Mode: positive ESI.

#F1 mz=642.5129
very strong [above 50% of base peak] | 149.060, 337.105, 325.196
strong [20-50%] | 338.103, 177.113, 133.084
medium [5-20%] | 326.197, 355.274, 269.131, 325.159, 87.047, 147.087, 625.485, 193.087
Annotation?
Ion formula probably C33H72NO10+. RT 8.0 min.

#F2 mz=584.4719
very strong [above 50% of base peak] | 133.086 [C6H13O3+], 177.112 [C8H17O4+]
medium [5-20%] | 337.103, 567.436, 327.201 [C14H31O8+], 581.394, 221.137 [C10H21O5+], 568.451, 371.224, 283.174 [C12H27O7+], 195.123 [C8H19O5+], 89.061, 197.226 [C14H29+], 141.163 [C10H21+]
Which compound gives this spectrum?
Tentatively CCCCCCCCCCCCCCOCCOCCOCCOCCOCCOCCOCCOCCO or a related isomer (C30H62O9, [M+NH4]+). Likely class: Organooxygen compounds. RT 8.0 min.
Ranked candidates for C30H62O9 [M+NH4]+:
- CCCCCCCCCCCCCCOCCOCCOCCOCCOCCOCCOCCOCCO (0.69)
- none of these (0.31)

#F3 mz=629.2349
very strong [above 50% of base peak] | 629.235 [C34H38NaO10+ precursor]
strong [20-50%] | 409.123 [C21H22NaO7+], 261.108 [C13H18NaO4+]
medium [5-20%] | 507.200, 337.103 [C18H18NaO5+], 338.107, 410.127, 395.369, 325.198, 133.087
weak [below 5%] | 413.381, 177.110, 262.111, 287.096 [C9H19O10+]
Best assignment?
Ion formula probably C34H38NaO10+. RT 8.1 min.

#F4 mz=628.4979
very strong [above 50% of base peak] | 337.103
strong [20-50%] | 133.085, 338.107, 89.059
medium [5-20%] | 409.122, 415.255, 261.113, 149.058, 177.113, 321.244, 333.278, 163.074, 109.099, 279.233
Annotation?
Composition C32H70NO10+; not identified further. This scan alone may not settle the call. RT 8.2 min.

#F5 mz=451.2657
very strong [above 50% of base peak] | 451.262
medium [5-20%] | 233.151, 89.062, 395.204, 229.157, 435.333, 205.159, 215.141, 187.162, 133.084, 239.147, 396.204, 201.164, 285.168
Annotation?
Losses from the precursor: C4H8 to 395.204. RT 8.2 min.

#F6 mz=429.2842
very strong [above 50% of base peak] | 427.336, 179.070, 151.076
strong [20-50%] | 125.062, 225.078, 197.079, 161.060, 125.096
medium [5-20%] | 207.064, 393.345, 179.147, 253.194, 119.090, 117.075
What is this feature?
Ion formula probably C23H41O7+. This scan alone may not settle the call. RT 8.2 min.

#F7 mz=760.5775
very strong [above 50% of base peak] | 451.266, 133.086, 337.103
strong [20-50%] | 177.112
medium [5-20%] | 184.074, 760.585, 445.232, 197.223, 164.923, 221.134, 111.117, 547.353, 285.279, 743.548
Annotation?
Small ions: 133.086 C6H13O3+, 111.117 C8H15+. Possible markers: 133.086 (polyethylene glycol unit). RT 8.2 min.

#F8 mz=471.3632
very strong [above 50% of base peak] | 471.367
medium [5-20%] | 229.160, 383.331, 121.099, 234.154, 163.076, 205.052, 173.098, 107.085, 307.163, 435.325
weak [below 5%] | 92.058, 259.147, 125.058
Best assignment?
Small ions: 107.085 C8H11+. RT 8.2 min.

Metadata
Organism or sample type: Homo sapiens
Instrument: maXis
Study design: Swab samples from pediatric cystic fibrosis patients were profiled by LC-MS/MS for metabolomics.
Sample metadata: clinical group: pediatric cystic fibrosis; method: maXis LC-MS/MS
Data set: Pediatric CF samples
